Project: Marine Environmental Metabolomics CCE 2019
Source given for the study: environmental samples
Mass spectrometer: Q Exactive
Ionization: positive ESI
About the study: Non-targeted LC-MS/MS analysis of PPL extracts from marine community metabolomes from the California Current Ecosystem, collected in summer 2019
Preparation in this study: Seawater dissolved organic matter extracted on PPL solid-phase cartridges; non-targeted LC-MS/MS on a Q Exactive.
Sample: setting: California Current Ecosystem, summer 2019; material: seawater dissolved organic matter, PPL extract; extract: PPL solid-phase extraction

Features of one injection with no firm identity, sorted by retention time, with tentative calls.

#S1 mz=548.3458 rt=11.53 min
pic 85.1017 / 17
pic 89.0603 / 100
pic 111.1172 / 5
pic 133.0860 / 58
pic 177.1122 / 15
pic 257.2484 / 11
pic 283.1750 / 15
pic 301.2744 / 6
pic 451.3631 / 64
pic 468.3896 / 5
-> Tentatively CCCCCCCCCCCCOCCOCCOCCOCCOCCOCCOS(=O)(=O)O or a related isomer (C24H50O10S, [M+NH4]+). Class: Organic sulfuric acids and derivatives.
Peaks:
  451.3631 = C24H51O7+ loss of H3NO3S
  301.2744 = C18H37O3+
  257.2484 = C16H33O2+
  177.1122 = C8H17O4+
  133.0860 = C6H13O3+
  111.1172 = C8H15+
  89.0603 = C4H9O2+
  85.1017 = C6H13+
Chance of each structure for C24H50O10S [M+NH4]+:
  CCCCCCCCCCCCOCCOCCOCCOCCOCCOCCOS(=O)(=O)O, p=0.70
  not listed, p=0.30

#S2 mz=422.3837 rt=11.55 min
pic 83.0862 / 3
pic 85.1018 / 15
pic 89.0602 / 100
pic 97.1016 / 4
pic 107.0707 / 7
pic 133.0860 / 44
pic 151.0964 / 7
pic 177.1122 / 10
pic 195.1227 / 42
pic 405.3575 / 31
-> Tentatively 2-[2-[2-(2-pentadecoxyethoxy)ethoxy]ethoxy]ethanol, CCCCCCCCCCCCCCCOCCOCCOCCOCCO or a related isomer (C23H48O5, [M+NH4]+). Class: Organooxygen compounds.
Peaks:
  405.3575 = C23H49O5+ loss of NH3
  195.1227 = C8H19O5+
  151.0964 = C6H15O4+
  107.0707 = C4H11O3+
  85.1018 = C6H13+
Chance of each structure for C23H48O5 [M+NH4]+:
  2-[2-[2-(2-pentadecoxyethoxy)ethoxy]ethoxy]ethanol, CCCCCCCCCCCCCCCOCCOCCOCCOCCO, p=0.52
  not listed, p=0.48

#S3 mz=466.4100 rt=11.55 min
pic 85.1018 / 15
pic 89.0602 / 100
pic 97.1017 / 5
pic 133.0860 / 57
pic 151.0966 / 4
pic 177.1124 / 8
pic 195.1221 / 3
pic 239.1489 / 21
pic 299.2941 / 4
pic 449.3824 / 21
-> Tentatively CCCCCCCCCCCCCCCOCCOCCOCCOCCOCCO or a related isomer (C25H52O6, [M+NH4]+).
Peaks:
  239.1489 = C10H23O6+
  97.1017 = C7H13+
  85.1018 = C6H13+
Chance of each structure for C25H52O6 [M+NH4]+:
  CCCCCCCCCCCCCCCOCCOCCOCCOCCOCCO, p=0.53
  not listed, p=0.47

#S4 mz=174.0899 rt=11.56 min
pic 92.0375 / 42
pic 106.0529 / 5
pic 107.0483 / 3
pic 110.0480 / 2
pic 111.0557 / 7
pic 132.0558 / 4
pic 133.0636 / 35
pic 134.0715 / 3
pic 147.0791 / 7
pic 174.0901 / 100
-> Losses from the precursor: HCN to 147.0791. By mass alone: 134.0715 C7H8N3+, 132.0558 C7H6N3+.

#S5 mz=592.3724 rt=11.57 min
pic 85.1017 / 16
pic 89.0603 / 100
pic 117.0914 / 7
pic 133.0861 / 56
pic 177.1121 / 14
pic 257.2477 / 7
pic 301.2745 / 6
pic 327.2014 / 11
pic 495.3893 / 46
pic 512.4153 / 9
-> Tentatively CCCCCCCCCCCCOCCOCCOCCOCCOCCOCCOCCOS(=O)(=O)O or a related isomer (C26H54O11S, [M+NH4]+).
Peaks:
  495.3893 = C26H55O8+ loss of H3NO3S
  327.2014 = C14H31O8+
  301.2745 = C18H37O3+
  257.2477 = C16H33O2+
  177.1121 = C8H17O4+
  133.0861 = C6H13O3+
  117.0914 = C6H13O2+
  89.0603 = C4H9O2+
  85.1017 = C6H13+
Chance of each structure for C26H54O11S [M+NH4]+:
  CCCCCCCCCCCCOCCOCCOCCOCCOCCOCCOCCOS(=O)(=O)O, p=0.57
  not listed, p=0.43

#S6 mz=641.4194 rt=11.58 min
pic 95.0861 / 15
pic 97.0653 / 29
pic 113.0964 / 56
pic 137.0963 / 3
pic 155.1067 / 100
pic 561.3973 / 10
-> [M+H]+ of C42H56O5; best candidate, uncertain: Crassostreaxanthin A acetate, CC(=O)CC1CC(C)C(C)(CC(=O)C(C)=CC=CC(C)=CC=CC=C(C)C=CC=C(C)C#CC2=C(C)CC(OC(C)=O)CC2(C)C)O1.
Peaks:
  561.3973 = C37H53O4+ loss of C5H4O
  155.1067 = C9H15O2+
  113.0964 = C7H13O+
  97.0653 = C6H9O+
  95.0861 = C7H11+
Chance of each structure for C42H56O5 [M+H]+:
  Crassostreaxanthin A acetate, CC(=O)CC1CC(C)C(C)(CC(=O)C(C)=CC=CC(C)=CC=CC=C(C)C=CC=C(C)C#CC2=C(C)CC(OC(C)=O)CC2(C)C)O1, p=0.66
  not listed, p=0.34

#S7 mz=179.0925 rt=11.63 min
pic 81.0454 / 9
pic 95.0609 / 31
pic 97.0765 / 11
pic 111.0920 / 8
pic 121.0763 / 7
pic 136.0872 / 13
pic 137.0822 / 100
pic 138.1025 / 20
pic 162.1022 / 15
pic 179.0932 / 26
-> C8H11N4O+; most likely C8H10N4O as [M+H]+. No structure assigned.
Peaks:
  179.0932 = C8H11N4O+ (precursor)
  137.0822 = C6H9N4+ loss of C2H2O
  136.0872 = C7H10N3+ loss of HNCO
  121.0763 = C7H9N2+ loss of CH2N2O
  111.0920 = C6H11N2+ loss of C2N2O
  97.0765 = C5H9N2+ loss of C3H2N2O
  95.0609 = C5H7N2+ loss of C3H4N2O
  81.0454 = C4H5N2+ loss of C4H6N2O

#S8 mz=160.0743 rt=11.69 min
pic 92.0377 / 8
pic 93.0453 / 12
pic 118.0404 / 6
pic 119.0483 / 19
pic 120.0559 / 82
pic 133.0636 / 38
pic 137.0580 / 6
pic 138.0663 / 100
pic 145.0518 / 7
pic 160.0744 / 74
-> Losses from the precursor: HCN to 133.0636. By mass alone: 145.0518 C7H5N4+, 120.0559 C6H6N3+, 118.0404 C6H4N3+, 93.0453 C5H5N2+.

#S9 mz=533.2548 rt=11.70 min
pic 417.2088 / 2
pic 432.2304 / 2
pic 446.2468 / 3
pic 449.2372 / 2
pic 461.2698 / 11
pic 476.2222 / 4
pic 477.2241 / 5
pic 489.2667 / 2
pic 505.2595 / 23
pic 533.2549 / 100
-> C33H33N4O3+; most likely C33H32N4O3 as [M+H]+. No structure assigned.

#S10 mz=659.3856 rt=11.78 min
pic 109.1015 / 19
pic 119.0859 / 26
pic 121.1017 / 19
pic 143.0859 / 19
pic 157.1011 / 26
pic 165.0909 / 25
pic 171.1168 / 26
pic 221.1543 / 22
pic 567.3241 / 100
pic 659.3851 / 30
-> By mass alone: 171.1168 C13H15+, 143.0859 C11H11+, 121.1017 C9H13+, 119.0859 C9H11+, 109.1015 C8H13+.

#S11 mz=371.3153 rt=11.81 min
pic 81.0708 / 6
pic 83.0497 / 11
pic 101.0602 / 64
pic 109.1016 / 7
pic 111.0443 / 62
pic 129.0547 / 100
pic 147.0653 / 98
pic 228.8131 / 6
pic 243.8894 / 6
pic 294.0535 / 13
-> [M+H]+ of C22H42O4, probably Di(2-ethylhexyl) adipate, CCCCC(CC)COC(=O)CCCCC(=O)OCC(CC)CCCC.
Peaks:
  147.0653 = C6H11O4+
  129.0547 = C6H9O3+
  111.0443 = C6H7O2+
  109.1016 = C8H13+
  101.0602 = C5H9O2+
  83.0497 = C5H7O+
  81.0708 = C6H9+
Chance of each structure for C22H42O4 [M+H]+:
  Di(2-ethylhexyl) adipate, CCCCC(CC)COC(=O)CCCCC(=O)OCC(CC)CCCC, p=0.70
  bis(2,2,4-trimethylpentyl) hexanedioate, CC(C)CC(C)(C)COC(=O)CCCCC(=O)OCC(C)(C)CC(C)C, p=0.05
  Dioctyl adipate, CCCCCCCCOC(=O)CCCCC(=O)OCCCCCCCC, p=0.04
  not listed, p=0.21

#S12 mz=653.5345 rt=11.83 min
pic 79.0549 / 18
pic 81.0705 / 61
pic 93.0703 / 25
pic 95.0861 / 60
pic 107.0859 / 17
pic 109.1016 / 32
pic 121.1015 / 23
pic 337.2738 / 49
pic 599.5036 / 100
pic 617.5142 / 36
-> Tentative composition C39H73O7+.
Peaks:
  617.5142 = C39H69O5+ loss of 2 H2O
  599.5036 = C39H67O4+ loss of 3 H2O
  337.2738 = C21H37O3+
  121.1015 = C9H13+
  109.1016 = C8H13+
  107.0859 = C8H11+
  95.0861 = C7H11+
  93.0703 = C7H9+
  81.0705 = C6H9+
  79.0549 = C6H7+

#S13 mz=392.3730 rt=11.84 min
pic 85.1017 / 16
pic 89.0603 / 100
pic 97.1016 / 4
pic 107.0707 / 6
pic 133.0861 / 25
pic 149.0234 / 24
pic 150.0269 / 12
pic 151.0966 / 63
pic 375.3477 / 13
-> [M+NH4]+ of C22H46O4; probably 2-[2-(2-hexadecoxyethoxy)ethoxy]ethanol, CCCCCCCCCCCCCCCCOCCOCCOCCO or a near isomer. Class: Organooxygen compounds.
Peaks:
  375.3477 = C22H47O4+ loss of NH3
  151.0966 = C6H15O4+
  107.0707 = C4H11O3+
  97.1016 = C7H13+
  85.1017 = C6H13+
Chance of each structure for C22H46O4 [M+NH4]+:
  2-[2-(2-hexadecoxyethoxy)ethoxy]ethanol, CCCCCCCCCCCCCCCCOCCOCCOCCO, p=0.70
  not listed, p=0.30

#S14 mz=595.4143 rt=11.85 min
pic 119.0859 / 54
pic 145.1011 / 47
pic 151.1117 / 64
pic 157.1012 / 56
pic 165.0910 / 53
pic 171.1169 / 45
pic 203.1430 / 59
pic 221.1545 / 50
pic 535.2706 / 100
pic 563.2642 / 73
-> By mass alone: 171.1169 C13H15+, 157.1012 C12H13+, 145.1011 C11H13+, 119.0859 C9H11+.

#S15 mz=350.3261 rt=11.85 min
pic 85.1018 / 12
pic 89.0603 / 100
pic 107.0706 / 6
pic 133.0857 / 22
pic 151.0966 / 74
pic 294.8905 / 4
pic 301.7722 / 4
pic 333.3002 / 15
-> Tentatively 2-[2-(2-tridecoxyethoxy)ethoxy]ethanol, CCCCCCCCCCCCCOCCOCCOCCO or a related isomer (C19H40O4, [M+NH4]+). Class: Organooxygen compounds.
Peaks:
  333.3002 = C19H41O4+ loss of NH3
  151.0966 = C6H15O4+ loss of C13H29N
  107.0706 = C4H11O3+
  85.1018 = C6H13+
Chance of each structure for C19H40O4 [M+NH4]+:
  2-[2-(2-tridecoxyethoxy)ethoxy]ethanol, CCCCCCCCCCCCCOCCOCCOCCO, p=0.56
  not listed, p=0.44

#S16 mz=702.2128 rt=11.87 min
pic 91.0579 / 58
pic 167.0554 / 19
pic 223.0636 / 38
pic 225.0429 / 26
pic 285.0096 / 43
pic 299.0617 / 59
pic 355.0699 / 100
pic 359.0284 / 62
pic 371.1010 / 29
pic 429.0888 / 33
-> Likely siloxane background ion.

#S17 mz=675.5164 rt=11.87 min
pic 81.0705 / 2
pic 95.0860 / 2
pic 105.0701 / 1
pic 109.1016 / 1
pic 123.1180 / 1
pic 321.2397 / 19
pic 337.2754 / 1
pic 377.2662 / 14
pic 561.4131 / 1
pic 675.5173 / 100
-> Composition C39H72NaO7+; not identified further.

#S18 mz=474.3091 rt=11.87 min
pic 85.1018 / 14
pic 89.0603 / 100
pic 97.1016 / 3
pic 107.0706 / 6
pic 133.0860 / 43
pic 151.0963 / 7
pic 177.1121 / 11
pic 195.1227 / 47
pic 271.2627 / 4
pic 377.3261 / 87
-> Tentatively CCCCCCCCCCCCCOCCOCCOCCOCCOS(=O)(=O)O or a related isomer (C21H44O8S, [M+NH4]+).
Peaks:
  377.3261 = C21H45O5+ loss of H3NO3S
  195.1227 = C8H19O5+
  177.1121 = C8H17O4+
  151.0963 = C6H15O4+
  133.0860 = C6H13O3+
  107.0706 = C4H11O3+
  89.0603 = C4H9O2+
  85.1018 = C6H13+
Chance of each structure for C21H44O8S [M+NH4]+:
  CCCCCCCCCCCCCOCCOCCOCCOCCOS(=O)(=O)O, p=0.63
  not listed, p=0.37

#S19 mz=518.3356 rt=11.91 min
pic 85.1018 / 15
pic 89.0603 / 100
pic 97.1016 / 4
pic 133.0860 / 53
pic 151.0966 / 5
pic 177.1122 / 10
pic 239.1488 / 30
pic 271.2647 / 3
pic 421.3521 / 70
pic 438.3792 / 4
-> [M+NH4]+ of C23H48O9S; probably CCCCCCCCCCCCCOCCOCCOCCOCCOCCOS(=O)(=O)O or a near isomer.
Peaks:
  239.1488 = C10H23O6+
  177.1122 = C8H17O4+
  151.0966 = C6H15O4+
  133.0860 = C6H13O3+
  89.0603 = C4H9O2+
  85.1018 = C6H13+
Chance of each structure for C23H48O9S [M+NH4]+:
  CCCCCCCCCCCCCOCCOCCOCCOCCOCCOS(=O)(=O)O, p=0.70
  not listed, p=0.30

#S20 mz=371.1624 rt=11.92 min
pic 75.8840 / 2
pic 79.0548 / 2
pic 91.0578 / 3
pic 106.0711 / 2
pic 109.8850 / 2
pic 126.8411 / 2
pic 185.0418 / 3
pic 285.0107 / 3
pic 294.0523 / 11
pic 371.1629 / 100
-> Likely siloxane background ion. A better scan would help confirm this.

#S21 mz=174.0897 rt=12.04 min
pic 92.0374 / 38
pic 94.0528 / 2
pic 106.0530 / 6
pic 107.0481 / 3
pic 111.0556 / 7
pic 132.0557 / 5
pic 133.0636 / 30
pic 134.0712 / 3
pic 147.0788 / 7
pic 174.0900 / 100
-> Losses from the precursor: HCN to 147.0788. By mass alone: 134.0712 C7H8N3+, 132.0557 C7H6N3+.

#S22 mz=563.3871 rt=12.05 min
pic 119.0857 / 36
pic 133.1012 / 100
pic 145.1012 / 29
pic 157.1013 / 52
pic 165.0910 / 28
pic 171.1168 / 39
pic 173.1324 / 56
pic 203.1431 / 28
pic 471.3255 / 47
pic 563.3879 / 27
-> C40H51O2+; most likely C40H50O2 as [M+H]+. No structure assigned. Class: Prenol lipids.
Peaks:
  563.3879 = C40H51O2+ (precursor)
  203.1431 = C14H19O+
  173.1324 = C13H17+
  171.1168 = C13H15+
  165.0910 = C10H13O2+
  157.1013 = C12H13+
  145.1012 = C11H13+
  133.1012 = C10H13+
  119.0857 = C9H11+

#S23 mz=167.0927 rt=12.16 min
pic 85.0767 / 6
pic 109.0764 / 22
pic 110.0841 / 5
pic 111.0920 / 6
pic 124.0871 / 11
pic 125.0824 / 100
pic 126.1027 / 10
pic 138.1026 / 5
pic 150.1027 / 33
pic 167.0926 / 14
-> C7H11N4O+; most likely C7H10N4O as [M+H]+. No structure assigned.
Peaks:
  167.0926 = C7H11N4O+ (precursor)
  125.0824 = C5H9N4+ loss of C2H2O
  124.0871 = C6H10N3+ loss of HNCO
  111.0920 = C6H11N2+ loss of CN2O
  109.0764 = C6H9N2+ loss of CH2N2O
  85.0767 = C4H9N2+ loss of C3H2N2O
Chance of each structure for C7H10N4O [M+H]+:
  CC(=O)Nc1nc(C)nc(C)n1 (in silico), p=0.09
  CC(=O)Nc1nnc(C)c(C)n1 (in silico), p=0.05
  N-(4-amino-2-methylpyrimidin-5-yl)acetamide, CC(=O)Nc1cnc(C)nc1N, p=0.04
  not listed, p=0.82

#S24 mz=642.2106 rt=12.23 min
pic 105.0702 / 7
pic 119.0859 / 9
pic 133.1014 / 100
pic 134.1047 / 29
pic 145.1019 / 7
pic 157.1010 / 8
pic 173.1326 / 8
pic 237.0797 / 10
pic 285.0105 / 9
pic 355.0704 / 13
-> Likely siloxane background ion. A better scan would help confirm this.

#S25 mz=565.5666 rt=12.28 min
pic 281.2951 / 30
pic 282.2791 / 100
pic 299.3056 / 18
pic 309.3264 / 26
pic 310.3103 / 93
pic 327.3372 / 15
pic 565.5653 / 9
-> [M+H]+ of C36H72N2O2; probably N-[2-(hexadecanoylamino)ethyl]octadecanamide, CCCCCCCCCCCCCCCCCC(=O)NCCNC(=O)CCCCCCCCCCCCCCC or a near isomer.
Peaks:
  565.5653 = C36H73N2O2+ (precursor)
  327.3372 = C20H43N2O+
  309.3264 = C20H41N2+
  282.2791 = C18H36NO+
  281.2951 = C18H37N2+
Chance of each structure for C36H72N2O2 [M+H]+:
  N-[2-(hexadecanoylamino)ethyl]octadecanamide, CCCCCCCCCCCCCCCCCC(=O)NCCNC(=O)CCCCCCCCCCCCCCC, p=0.73
  not listed, p=0.27

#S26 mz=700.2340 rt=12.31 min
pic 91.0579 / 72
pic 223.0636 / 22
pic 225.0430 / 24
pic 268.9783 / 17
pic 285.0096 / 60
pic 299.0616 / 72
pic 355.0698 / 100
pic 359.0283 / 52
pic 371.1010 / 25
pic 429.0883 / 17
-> Likely siloxane background ion.

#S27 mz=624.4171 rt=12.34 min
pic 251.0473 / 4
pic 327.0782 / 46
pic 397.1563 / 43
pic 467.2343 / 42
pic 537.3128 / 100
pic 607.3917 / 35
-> C38H59NO4P+; most likely C38H55O4P as [M+NH4]+. No structure assigned.
Peaks:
  607.3917 = C38H56O4P+ loss of NH3
  537.3128 = C33H46O4P+ loss of C5H13N
  397.1563 = C23H26O4P+
  327.0782 = C18H16O4P+
Chance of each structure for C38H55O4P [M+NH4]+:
  CCC(C)(C)c1ccc(OP(=O)(Oc2ccccc2)Oc2ccc(C(C)(C)CC)cc2C(C)(C)CC)c(C(C)(C)CC)c1 (in silico), p=0.12
  CCC(C)(C)c1ccc(OP(=O)(Oc2ccc(C(C)(C)CC)cc2)Oc2ccc(C(C)(C)CC)cc2C(C)(C)CC)cc1 (in silico), p=0.03
  not listed, p=0.85

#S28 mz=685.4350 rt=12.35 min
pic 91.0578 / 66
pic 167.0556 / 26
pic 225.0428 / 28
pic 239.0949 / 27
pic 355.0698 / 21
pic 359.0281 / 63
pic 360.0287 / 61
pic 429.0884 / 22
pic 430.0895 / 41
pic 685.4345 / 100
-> Likely siloxane background ion. A better scan would help confirm this.

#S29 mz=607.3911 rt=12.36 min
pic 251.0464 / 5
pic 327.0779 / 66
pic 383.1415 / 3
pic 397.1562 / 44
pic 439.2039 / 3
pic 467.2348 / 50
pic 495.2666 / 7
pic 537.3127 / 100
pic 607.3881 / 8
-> C38H56O4P+; most likely C38H55O4P as [M+H]+. No structure assigned.

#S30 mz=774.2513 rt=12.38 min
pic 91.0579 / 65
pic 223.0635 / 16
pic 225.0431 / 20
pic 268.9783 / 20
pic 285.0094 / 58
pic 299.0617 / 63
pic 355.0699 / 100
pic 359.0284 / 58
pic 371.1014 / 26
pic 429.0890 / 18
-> Unknown.
